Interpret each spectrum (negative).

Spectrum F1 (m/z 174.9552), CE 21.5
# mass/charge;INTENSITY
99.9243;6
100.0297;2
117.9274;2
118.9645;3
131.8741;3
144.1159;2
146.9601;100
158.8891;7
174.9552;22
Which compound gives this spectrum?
Reads as inorganic or metal-containing ion. RT = 12.2 min

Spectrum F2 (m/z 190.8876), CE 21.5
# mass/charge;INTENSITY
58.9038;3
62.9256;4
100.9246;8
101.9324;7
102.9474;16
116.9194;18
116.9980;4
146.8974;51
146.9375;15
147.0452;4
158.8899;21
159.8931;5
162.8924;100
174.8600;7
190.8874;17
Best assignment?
Reads as inorganic or metal-containing ion. The spectrum may be mixed. RT = 12.2 min

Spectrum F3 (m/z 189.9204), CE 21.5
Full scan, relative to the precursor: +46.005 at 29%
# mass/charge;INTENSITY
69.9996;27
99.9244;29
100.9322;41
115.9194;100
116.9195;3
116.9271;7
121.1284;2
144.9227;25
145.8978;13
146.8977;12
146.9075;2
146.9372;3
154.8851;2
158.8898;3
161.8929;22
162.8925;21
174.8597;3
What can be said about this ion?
Reads as inorganic or metal-containing ion. RT = 12.2 min

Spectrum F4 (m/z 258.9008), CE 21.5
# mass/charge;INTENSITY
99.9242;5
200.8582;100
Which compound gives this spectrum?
Reads as inorganic or metal-containing ion. This scan alone may not settle the call. RT = 12.2 min

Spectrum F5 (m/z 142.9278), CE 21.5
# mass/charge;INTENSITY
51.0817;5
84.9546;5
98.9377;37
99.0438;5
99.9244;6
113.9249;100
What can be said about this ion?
Reads as inorganic or metal-containing ion. RT = 12.2 min

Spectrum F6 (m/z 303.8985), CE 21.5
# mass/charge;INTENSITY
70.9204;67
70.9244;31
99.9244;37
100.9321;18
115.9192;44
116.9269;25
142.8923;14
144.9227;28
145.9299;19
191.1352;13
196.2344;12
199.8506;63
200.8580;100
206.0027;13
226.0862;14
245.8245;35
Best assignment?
Reads as inorganic or metal-containing ion. RT = 12.2 min

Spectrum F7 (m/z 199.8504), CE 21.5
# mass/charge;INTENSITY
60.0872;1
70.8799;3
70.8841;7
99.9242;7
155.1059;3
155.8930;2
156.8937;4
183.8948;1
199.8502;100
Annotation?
Reads as inorganic or metal-containing ion. RT = 12.2 min

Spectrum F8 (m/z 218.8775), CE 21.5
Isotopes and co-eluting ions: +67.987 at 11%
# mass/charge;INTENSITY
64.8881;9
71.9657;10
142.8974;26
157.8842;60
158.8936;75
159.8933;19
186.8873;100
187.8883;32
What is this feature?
Reads as inorganic or metal-containing ion. RT = 12.2 min

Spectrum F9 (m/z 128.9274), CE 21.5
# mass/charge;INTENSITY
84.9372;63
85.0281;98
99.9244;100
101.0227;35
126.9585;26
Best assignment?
Reads as inorganic or metal-containing ion. This scan alone may not settle the call. The spectrum may be mixed. RT = 12.3 min

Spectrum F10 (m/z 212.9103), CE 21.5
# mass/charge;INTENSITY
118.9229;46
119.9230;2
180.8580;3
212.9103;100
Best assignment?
Reads as inorganic or metal-containing ion. RT = 12.3 min

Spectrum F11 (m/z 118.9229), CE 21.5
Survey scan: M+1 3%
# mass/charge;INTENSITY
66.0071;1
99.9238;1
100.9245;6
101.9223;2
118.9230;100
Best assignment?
Reads as inorganic or metal-containing ion. RT = 12.3 min

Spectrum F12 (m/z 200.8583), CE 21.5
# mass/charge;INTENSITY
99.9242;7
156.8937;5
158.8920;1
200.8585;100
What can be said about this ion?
Reads as inorganic or metal-containing ion. RT = 12.3 min

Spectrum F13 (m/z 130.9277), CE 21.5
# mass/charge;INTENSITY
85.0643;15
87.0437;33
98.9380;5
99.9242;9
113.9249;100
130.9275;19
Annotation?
Reads as inorganic or metal-containing ion. RT = 12.3 min

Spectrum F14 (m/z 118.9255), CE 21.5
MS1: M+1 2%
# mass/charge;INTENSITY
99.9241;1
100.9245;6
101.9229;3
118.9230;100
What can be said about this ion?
Reads as inorganic or metal-containing ion. RT = 12.3 min

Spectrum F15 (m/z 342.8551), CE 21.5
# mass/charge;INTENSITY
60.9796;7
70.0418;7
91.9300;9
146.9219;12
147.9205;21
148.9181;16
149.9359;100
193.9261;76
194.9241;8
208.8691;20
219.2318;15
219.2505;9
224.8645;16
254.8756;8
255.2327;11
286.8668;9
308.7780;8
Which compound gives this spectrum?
Reads as inorganic or metal-containing ion. RT = 12.3 min

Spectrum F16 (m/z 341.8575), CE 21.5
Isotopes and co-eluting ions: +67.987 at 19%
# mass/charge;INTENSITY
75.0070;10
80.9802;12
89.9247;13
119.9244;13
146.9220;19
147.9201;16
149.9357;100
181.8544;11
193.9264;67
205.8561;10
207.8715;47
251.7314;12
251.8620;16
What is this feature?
Reads as inorganic or metal-containing ion. RT = 12.3 min

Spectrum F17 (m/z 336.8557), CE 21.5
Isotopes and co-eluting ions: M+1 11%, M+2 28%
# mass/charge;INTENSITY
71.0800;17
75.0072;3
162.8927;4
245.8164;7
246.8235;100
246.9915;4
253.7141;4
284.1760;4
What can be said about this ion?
Reads as inorganic or metal-containing ion. RT = 12.3 min

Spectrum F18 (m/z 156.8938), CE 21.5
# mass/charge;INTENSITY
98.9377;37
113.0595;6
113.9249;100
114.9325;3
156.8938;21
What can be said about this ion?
Reads as inorganic or metal-containing ion. The spectrum may be mixed. RT = 12.3 min

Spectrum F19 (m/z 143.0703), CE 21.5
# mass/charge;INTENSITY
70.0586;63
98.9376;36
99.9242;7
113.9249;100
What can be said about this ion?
Reads as inorganic or metal-containing ion. This scan alone may not settle the call. The spectrum may be mixed. RT = 12.3 min

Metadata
Organism or sample type: Solanum lycopersicum
Instrument: Thermo Q Exactive Plus Orbitrap
Preparation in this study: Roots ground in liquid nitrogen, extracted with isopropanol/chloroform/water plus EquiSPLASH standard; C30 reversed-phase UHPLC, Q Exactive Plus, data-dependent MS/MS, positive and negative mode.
Strain: Moneymaker
Material: roots
Extract: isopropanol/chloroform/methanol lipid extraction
Treatment: control (no waterlogging)
Method: C30 reversed phase, negative mode
Data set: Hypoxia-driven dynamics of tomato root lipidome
